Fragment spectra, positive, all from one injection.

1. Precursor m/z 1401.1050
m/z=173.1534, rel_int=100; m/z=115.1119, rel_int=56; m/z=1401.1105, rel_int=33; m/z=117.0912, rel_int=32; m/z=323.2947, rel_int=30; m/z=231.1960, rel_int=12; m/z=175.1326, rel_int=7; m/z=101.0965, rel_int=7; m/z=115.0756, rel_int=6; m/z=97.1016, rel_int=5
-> Fragments with one fitting formula: 117.0912 C6H13O2+, 115.1119 C7H15O+, 115.0756 C6H11O2+, 101.0965 C6H13O+. Eluted at 729 s.

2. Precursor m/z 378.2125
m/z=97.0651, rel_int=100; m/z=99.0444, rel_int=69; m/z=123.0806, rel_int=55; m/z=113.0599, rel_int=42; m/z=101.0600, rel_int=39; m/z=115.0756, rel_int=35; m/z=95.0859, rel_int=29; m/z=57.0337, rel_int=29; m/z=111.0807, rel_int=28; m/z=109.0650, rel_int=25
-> Tentative composition C17H32NO8+. Confidence 0.82. Eluted at 695 s.
Peaks:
  115.0756 = C6H11O2+
  113.0599 = C6H9O2+
  111.0807 = C7H11O+
  109.0650 = C7H9O+
  101.0600 = C5H9O2+
  99.0444 = C5H7O2+
  97.0651 = C6H9O+
  95.0859 = C7H11+
  57.0337 = C3H5O+

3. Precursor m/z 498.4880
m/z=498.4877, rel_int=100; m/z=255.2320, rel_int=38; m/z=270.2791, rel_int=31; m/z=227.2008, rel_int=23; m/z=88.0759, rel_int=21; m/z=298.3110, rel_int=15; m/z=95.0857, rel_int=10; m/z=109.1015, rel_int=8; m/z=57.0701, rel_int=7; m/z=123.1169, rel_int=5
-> Tentative formulas, best first: C31H64NO3+ 0.89. If C31H64NO3+: fragment formulas: 298.3110 C19H40NO+, 270.2791 C17H36NO+, 255.2320 C16H31O2+, 227.2008 C14H27O2+, 123.1169 C9H15+, 109.1015 C8H13+, 95.0857 C7H11+, 57.0701 C4H9+. Eluted at 617 s.

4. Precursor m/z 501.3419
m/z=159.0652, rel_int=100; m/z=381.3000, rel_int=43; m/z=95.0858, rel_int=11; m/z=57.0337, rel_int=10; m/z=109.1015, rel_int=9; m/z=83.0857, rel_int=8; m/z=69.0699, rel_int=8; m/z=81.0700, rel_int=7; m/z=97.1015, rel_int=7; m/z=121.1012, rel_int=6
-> Ion C27H49O8+, likely [M+H]+ of C27H48O8; structure open. Confidence 0.97. Eluted at 665 s.
Chance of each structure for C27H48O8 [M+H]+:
  2,3-diacetyloxypropyl 12-acetyloxyoctadecanoate, CCCCCCC(CCCCCCCCCCC(=O)OCC(COC(C)=O)OC(C)=O)OC(C)=O: 0.30
  CCCCCCCC(CCCCCCCCCC(=O)OCC(COC(C)=O)OC(C)=O)OC(C)=O: 0.08
  1,3-diacetyloxypropan-2-yl 12-acetyloxyoctadecanoate, CCCCCCC(CCCCCCCCCCC(=O)OC(COC(C)=O)COC(C)=O)OC(C)=O: 0.05
  something else: 0.57
Peaks:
  381.3000 = C23H41O4+
  159.0652 = C7H11O4+
  109.1015 = C8H13+
  97.1015 = C7H13+
  95.0858 = C7H11+
  83.0857 = C6H11+
  81.0700 = C6H9+
  69.0699 = C5H9+
  57.0337 = C3H5O+

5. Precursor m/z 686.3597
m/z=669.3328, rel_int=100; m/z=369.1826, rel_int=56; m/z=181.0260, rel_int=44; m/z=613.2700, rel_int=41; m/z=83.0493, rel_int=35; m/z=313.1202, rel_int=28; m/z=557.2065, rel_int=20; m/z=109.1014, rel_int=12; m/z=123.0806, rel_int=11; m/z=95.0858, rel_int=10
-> Tentative formulas, best first: C40H49FN3O6+ 0.09. Precursor loses NH3 to 669.3328. Fragments with one fitting formula: 109.1014 C8H13+, 95.0858 C7H11+, 83.0493 C5H7O+. Eluted at 638 s.

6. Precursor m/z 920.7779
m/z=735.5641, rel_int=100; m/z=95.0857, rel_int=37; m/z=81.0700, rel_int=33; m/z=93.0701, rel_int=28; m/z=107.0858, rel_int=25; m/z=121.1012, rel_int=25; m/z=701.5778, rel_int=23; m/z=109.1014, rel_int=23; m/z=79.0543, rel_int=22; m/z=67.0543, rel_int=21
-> Fragments with one fitting formula: 109.1014 C8H13+, 107.0858 C8H11+, 95.0857 C7H11+, 93.0701 C7H9+, 81.0700 C6H9+, 79.0543 C6H7+, 67.0543 C5H7+. Eluted at 706 s.

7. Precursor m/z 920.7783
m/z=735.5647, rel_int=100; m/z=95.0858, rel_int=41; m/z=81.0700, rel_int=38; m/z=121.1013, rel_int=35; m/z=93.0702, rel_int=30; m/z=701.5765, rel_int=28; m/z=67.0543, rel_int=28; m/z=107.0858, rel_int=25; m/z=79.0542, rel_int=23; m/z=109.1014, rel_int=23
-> Fragments with one fitting formula: 109.1014 C8H13+, 107.0858 C8H11+, 95.0858 C7H11+, 93.0702 C7H9+, 81.0700 C6H9+, 79.0542 C6H7+, 67.0543 C5H7+. Eluted at 770 s.

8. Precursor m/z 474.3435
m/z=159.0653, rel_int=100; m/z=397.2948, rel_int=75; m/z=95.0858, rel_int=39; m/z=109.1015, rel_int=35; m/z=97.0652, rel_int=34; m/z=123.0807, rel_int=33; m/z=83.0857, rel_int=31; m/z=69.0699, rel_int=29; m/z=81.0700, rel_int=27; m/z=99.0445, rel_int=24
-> Tentative formulas, best first: C25H48NO7+ 0.85. If C25H48NO7+: fragment formulas: 397.2948 C23H41O5+, 159.0653 C7H11O4+, 109.1015 C8H13+, 99.0445 C5H7O2+, 97.0652 C6H9O+, 95.0858 C7H11+, 83.0857 C6H11+, 81.0700 C6H9+, 69.0699 C5H9+. Eluted at 639 s.

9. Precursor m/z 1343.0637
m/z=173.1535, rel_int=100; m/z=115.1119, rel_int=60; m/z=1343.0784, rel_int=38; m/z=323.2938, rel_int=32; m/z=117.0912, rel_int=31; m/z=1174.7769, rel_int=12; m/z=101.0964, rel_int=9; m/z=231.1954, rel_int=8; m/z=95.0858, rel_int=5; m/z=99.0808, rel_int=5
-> Fragments with one fitting formula: 117.0912 C6H13O2+, 115.1119 C7H15O+, 101.0964 C6H13O+, 95.0858 C7H11+. Eluted at 690 s.

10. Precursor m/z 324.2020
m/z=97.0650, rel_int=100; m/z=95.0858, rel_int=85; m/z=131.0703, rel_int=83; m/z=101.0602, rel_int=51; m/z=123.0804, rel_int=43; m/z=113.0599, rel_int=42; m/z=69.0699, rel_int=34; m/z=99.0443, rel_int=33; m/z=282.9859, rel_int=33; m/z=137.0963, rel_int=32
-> Ion C14H30NO7+, likely [M+NH4]+ of C14H26O7; structure open. Confidence 0.90. Eluted at 684 s.
Peaks:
  137.0963 = C9H13O+
  131.0703 = C6H11O3+
  113.0599 = C6H9O2+
  101.0602 = C5H9O2+
  99.0443 = C5H7O2+
  97.0650 = C6H9O+
  95.0858 = C7H11+
  69.0699 = C5H9+

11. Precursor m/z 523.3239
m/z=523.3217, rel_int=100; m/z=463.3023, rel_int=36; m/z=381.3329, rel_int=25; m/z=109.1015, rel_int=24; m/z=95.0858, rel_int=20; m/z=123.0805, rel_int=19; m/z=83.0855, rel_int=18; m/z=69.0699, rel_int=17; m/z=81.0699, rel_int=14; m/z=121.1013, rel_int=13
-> Ion C27H48NaO8+, likely [M+Na]+ of C27H48O8; structure open. This ion alone may not settle the call. Confidence 0.83. Eluted at 670 s.
Peaks:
  523.3217 = C27H48NaO8+ precursor
  463.3023 = C25H44NaO6+ (C2H4O2 lost)
  109.1015 = C8H13+
  95.0858 = C7H11+
  83.0855 = C6H11+
  81.0699 = C6H9+
  69.0699 = C5H9+

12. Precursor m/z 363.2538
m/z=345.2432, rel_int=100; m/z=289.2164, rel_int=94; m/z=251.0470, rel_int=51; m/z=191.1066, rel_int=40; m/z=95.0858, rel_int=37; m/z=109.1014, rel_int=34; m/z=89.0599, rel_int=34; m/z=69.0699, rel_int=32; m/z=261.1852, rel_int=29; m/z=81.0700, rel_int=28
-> Ion C22H35O4+, likely [M+H]+ of C22H34O4; structure open. Confidence 0.71. Eluted at 626 s.
Peaks:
  345.2432 = C22H33O3+ (H2O lost)
  289.2164 = C19H29O2+ (C3H6O2 lost)
  261.1852 = C17H25O2+
  191.1066 = C12H15O2+
  109.1014 = C8H13+
  95.0858 = C7H11+
  81.0700 = C6H9+
  69.0699 = C5H9+

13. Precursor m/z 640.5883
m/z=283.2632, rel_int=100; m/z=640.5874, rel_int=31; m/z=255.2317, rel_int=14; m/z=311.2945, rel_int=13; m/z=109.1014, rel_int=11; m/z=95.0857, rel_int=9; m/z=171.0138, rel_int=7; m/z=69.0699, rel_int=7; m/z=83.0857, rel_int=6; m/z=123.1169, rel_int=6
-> Tentative composition C39H78NO5+. Eluted at 698 s.
Peaks:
  640.5874 = C39H78NO5+ precursor
  311.2945 = C20H39O2+
  283.2632 = C18H35O2+
  255.2317 = C16H31O2+
  123.1169 = C9H15+
  109.1014 = C8H13+
  95.0857 = C7H11+
  83.0857 = C6H11+
  69.0699 = C5H9+

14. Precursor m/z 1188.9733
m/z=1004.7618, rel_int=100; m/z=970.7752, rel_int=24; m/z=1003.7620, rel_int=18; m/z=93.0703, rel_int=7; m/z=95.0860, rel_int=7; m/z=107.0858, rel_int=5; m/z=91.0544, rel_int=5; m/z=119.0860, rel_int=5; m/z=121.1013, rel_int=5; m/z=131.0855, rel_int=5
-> Fragments with one fitting formula: 119.0860 C9H11+, 107.0858 C8H11+, 95.0860 C7H11+, 93.0703 C7H9+, 91.0544 C7H7+. Eluted at 667 s.

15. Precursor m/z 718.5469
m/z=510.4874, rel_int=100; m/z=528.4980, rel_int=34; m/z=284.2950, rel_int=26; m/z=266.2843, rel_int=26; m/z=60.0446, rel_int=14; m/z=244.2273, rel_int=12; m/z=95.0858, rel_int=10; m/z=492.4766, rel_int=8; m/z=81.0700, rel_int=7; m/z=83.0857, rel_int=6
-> Ion C39H76NO10+, likely [M+H]+ of C39H75NO10; structure open. Class: Sphingolipids. Confidence 0.93. Eluted at 767 s.
Chance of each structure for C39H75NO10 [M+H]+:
  CCCCCCCCCCCCCCCC(O)C(COC1OC(C(=O)OC)C(O)C(O)C1O)NC(=O)C(O)CCCCCCCCCCCC: 0.16
  something else: 0.84
Peaks:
  528.4980 = C32H66NO4+
  510.4874 = C32H64NO3+
  492.4766 = C32H62NO2+
  284.2950 = C18H38NO+
  266.2843 = C18H36N+
  244.2273 = C14H30NO2+
  95.0858 = C7H11+
  83.0857 = C6H11+
  81.0700 = C6H9+
  60.0446 = C2H6NO+

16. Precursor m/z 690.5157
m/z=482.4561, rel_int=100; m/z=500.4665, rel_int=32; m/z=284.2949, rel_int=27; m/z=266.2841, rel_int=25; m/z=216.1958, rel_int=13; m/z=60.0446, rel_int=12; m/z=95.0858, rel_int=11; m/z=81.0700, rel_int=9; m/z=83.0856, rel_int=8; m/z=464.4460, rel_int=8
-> Likely the lipid HexCer 31:1;O4 (C37H71NO10, [M+H]+). Confidence 0.79. Eluted at 715 s.
Peaks:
  500.4665 = C30H62NO4+
  482.4561 = C30H60NO3+
  464.4460 = C30H58NO2+
  284.2949 = C18H38NO+
  266.2841 = C18H36N+
  216.1958 = C12H26NO2+
  95.0858 = C7H11+
  83.0856 = C6H11+
  81.0700 = C6H9+
  60.0446 = C2H6NO+

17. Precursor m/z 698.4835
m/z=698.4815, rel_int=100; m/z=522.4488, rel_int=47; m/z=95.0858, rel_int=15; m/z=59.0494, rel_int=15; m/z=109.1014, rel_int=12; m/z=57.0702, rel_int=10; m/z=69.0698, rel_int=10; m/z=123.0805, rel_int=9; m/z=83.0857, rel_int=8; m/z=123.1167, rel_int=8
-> Ion C36H69NNaO10+, likely [M+Na]+ of C36H69NO10; structure open. This ion alone may not settle the call. Confidence 0.87. Eluted at 737 s.
Peaks:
  698.4815 = C36H69NNaO10+ precursor
  522.4488 = C30H61NNaO4+
  123.1167 = C9H15+
  109.1014 = C8H13+
  95.0858 = C7H11+
  83.0857 = C6H11+
  69.0698 = C5H9+
  59.0494 = C3H7O+
  57.0702 = C4H9+

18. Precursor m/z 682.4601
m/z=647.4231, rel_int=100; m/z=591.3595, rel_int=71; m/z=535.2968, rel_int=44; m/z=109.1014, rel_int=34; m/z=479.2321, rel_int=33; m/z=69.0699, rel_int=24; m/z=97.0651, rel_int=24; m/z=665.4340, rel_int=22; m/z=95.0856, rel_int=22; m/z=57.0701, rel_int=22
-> Precursor loses NH3 to 665.4340, H2O + NH3 to 647.4231. Fragments with one fitting formula: 109.1014 C8H13+, 97.0651 C6H9O+, 95.0856 C7H11+, 69.0699 C5H9+, 57.0701 C4H9+. Eluted at 761 s.

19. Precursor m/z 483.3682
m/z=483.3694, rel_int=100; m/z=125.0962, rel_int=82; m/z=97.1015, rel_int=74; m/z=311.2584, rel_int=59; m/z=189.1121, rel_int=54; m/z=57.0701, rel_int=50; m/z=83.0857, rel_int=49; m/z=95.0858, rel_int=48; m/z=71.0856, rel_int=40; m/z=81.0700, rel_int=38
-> Tentative formulas, best first: C28H51O6+ 0.89. If right, neutral C28H50O6, [M+H]+. If C28H51O6+: main product ions: 311.2584 C19H35O3+, 189.1121 C9H17O4+, 125.0962 C8H13O+, 97.1015 C7H13+, 95.0858 C7H11+, 83.0857 C6H11+, 81.0700 C6H9+, 71.0856 C5H11+, 57.0701 C4H9+. Eluted at 618 s.

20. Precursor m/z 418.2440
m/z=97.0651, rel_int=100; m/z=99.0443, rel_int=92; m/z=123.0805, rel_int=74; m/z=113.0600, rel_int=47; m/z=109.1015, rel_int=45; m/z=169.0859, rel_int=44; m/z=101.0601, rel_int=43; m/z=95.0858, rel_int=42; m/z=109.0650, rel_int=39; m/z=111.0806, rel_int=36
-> Tentative composition C20H36NO8+. Confidence 0.80. Eluted at 704 s.
Peaks:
  169.0859 = C9H13O3+
  113.0600 = C6H9O2+
  111.0806 = C7H11O+
  109.1015 = C8H13+
  109.0650 = C7H9O+
  101.0601 = C5H9O2+
  99.0443 = C5H7O2+
  97.0651 = C6H9O+
  95.0858 = C7H11+

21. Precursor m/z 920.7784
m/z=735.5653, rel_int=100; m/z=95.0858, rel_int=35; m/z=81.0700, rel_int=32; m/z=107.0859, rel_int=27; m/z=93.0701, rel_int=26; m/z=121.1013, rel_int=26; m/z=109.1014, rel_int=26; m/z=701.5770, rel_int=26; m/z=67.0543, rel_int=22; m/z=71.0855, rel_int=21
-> Fragments with one fitting formula: 109.1014 C8H13+, 107.0859 C8H11+, 95.0858 C7H11+, 93.0701 C7H9+, 81.0700 C6H9+, 71.0855 C5H11+, 67.0543 C5H7+. Eluted at 738 s.

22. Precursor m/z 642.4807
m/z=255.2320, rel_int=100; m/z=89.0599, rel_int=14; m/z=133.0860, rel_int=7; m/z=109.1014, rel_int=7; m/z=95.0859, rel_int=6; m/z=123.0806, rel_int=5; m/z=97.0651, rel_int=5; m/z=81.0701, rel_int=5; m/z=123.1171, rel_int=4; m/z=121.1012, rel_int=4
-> Ion C32H68NO11+, likely [M+NH4]+ of C32H64O11; structure open. Confidence 0.84. Eluted at 629 s.
Chance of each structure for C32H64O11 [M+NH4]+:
  CCCCCCCCCCCCCC(=O)OCCOCCOCCOCCOCCOCCOCCOCCOCCO: 0.46
  something else: 0.54
Peaks:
  255.2320 = C16H31O2+
  133.0860 = C6H13O3+
  123.1171 = C9H15+
  109.1014 = C8H13+
  97.0651 = C6H9O+
  95.0859 = C7H11+
  89.0599 = C4H9O2+
  81.0701 = C6H9+

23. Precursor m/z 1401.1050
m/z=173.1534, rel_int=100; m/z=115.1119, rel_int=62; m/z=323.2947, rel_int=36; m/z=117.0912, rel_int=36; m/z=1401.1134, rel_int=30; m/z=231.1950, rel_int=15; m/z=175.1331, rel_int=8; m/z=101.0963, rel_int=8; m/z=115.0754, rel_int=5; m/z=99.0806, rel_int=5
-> Fragments with one fitting formula: 117.0912 C6H13O2+, 115.1119 C7H15O+, 115.0754 C6H11O2+, 101.0963 C6H13O+. Eluted at 697 s.

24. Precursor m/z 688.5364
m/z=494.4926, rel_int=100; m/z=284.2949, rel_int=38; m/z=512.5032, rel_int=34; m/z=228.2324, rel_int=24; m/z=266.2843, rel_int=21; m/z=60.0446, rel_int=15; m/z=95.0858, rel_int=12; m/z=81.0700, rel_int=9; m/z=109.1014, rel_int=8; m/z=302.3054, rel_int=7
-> [M+H]+ of C38H73NO9; probably alpha-glucuronyl ceramide, CCCCCCCCCCCCCCCC(O)C(COC1OC(C(=O)O)C(O)C(O)C1O)NC(=O)CCCCCCCCCCCCC or a near isomer. Class: Sphingolipids. Confidence 0.75. Eluted at 778 s.
Chance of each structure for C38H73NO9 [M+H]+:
  alpha-glucuronyl ceramide, CCCCCCCCCCCCCCCC(O)C(COC1OC(C(=O)O)C(O)C(O)C1O)NC(=O)CCCCCCCCCCCCC: 0.75
  something else: 0.25
Peaks:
  512.5032 = C32H66NO3+
  494.4926 = C32H64NO2+
  302.3054 = C18H40NO2+
  284.2949 = C18H38NO+
  266.2843 = C18H36N+
  228.2324 = C14H30NO+
  109.1014 = C8H13+
  95.0858 = C7H11+
  81.0700 = C6H9+
  60.0446 = C2H6NO+

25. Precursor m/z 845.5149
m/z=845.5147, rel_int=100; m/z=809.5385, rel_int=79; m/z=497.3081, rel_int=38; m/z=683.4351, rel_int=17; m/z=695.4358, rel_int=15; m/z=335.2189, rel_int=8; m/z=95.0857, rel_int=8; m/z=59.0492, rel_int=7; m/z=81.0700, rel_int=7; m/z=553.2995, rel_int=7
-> Precursor loses HCl to 809.5385. Fragments with one fitting formula: 95.0857 C7H11+, 81.0700 C6H9+, 59.0492 C3H7O+. Eluted at 697 s.

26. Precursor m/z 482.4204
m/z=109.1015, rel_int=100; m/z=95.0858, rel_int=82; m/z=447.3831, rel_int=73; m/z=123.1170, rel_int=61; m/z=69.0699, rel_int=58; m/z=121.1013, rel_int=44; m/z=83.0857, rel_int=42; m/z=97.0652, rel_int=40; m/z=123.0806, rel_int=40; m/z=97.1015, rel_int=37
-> Precursor loses H2O + NH3 to 447.3831. Fragments with one fitting formula: 123.1170 C9H15+, 109.1015 C8H13+, 97.1015 C7H13+, 97.0652 C6H9O+, 95.0858 C7H11+, 83.0857 C6H11+, 69.0699 C5H9+. Eluted at 660 s.

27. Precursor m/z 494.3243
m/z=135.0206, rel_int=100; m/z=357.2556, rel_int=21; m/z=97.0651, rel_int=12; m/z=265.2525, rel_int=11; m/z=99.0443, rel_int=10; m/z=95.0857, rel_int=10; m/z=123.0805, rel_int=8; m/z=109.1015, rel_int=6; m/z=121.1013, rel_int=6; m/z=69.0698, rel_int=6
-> Tentative formulas, best first: C24H49NO7P+ 0.73. If right, neutral C24H48NO7P, [M+H]+. If C24H49NO7P+: peaks explained: 357.2556 C20H38O3P+, 265.2525 C18H33O+, 135.0206 C4H8O3P+, 109.1015 C8H13+, 99.0443 C5H7O2+, 97.0651 C6H9O+, 95.0857 C7H11+, 69.0698 C5H9+. Eluted at 677 s.

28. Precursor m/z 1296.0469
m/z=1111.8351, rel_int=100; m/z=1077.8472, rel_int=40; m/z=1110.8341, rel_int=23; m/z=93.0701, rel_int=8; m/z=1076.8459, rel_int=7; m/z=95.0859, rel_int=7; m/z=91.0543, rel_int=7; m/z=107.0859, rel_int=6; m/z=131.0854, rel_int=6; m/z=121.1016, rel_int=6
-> Fragments with one fitting formula: 131.0854 C10H11+, 107.0859 C8H11+, 95.0859 C7H11+, 93.0701 C7H9+, 91.0543 C7H7+. Eluted at 669 s.

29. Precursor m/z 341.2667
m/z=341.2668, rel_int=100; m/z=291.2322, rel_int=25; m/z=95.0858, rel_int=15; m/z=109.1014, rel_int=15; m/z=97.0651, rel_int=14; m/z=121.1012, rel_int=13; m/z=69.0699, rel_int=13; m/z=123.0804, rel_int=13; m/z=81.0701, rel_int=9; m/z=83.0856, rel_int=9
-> The ion is C18H38NaO4+. Class: Organooxygen compounds. This ion alone may not settle the call. Confidence 0.92. Eluted at 617 s.
Peaks:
  341.2668 = C18H38NaO4+ precursor
  109.1014 = C8H13+
  97.0651 = C6H9O+
  95.0858 = C7H11+
  83.0856 = C6H11+
  81.0701 = C6H9+
  69.0699 = C5H9+

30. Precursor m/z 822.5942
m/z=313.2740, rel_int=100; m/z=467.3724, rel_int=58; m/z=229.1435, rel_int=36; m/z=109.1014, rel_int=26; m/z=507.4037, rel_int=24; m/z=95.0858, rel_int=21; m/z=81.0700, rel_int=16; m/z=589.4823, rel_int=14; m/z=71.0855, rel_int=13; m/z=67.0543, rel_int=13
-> Ion C43H84NO13+, likely [M+NH4]+ of C43H80O13; structure open. Confidence 0.77. Eluted at 648 s.
Peaks:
  467.3724 = C28H51O5+
  313.2740 = C19H37O3+
  229.1435 = C12H21O4+
  109.1014 = C8H13+
  95.0858 = C7H11+
  81.0700 = C6H9+
  71.0855 = C5H11+
  67.0543 = C5H7+

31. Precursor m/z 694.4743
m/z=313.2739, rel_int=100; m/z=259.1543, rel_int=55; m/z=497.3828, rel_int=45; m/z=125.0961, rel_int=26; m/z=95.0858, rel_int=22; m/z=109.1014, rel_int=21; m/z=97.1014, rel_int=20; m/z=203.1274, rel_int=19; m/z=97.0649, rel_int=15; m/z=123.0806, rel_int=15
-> Tentative formulas, best first: C35H68NO12+ 0.53. If right, neutral C35H64O12, [M+NH4]+. If C35H68NO12+: fragment formulas: 497.3828 C29H53O6+, 313.2739 C19H37O3+, 259.1543 C13H23O5+, 203.1274 C10H19O4+, 125.0961 C8H13O+, 109.1014 C8H13+, 97.1014 C7H13+, 97.0649 C6H9O+, 95.0858 C7H11+. Eluted at 659 s.

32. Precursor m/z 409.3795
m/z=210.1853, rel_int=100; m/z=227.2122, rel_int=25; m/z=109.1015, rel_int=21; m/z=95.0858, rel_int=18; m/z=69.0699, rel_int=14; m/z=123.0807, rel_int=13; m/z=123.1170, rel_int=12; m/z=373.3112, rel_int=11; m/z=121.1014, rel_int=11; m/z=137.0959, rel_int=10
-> Tentative composition C25H49N2O2+. Confidence 0.69. Eluted at 622 s.
Peaks:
  227.2122 = C13H27N2O+
  210.1853 = C13H24NO+
  137.0959 = C9H13O+
  123.1170 = C9H15+
  109.1015 = C8H13+
  95.0858 = C7H11+
  69.0699 = C5H9+

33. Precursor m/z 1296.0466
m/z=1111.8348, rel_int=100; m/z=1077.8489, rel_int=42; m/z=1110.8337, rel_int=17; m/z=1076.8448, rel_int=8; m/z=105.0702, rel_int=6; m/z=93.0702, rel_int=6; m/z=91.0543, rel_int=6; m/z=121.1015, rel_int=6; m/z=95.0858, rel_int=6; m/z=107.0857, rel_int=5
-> Fragments with one fitting formula: 105.0702 C8H9+, 95.0858 C7H11+, 93.0702 C7H9+, 91.0543 C7H7+. Eluted at 744 s.

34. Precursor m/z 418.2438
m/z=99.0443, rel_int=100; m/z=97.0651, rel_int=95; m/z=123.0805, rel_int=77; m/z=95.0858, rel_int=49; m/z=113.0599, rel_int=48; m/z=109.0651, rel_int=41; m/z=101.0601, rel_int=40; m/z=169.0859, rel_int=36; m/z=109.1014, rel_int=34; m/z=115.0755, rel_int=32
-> Tentative composition C20H36NO8+. Confidence 0.77. Eluted at 743 s.
Peaks:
  169.0859 = C9H13O3+
  115.0755 = C6H11O2+
  113.0599 = C6H9O2+
  109.1014 = C8H13+
  109.0651 = C7H9O+
  101.0601 = C5H9O2+
  99.0443 = C5H7O2+
  97.0651 = C6H9O+
  95.0858 = C7H11+

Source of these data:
Source given for the study: environmental samples
Instrument: Q Exactive
Setting: pier surface seawater
Material: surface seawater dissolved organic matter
Method: positive mode, MS2 DDA, Q Exactive
Extract: solid phase extraction (PPL)
Title: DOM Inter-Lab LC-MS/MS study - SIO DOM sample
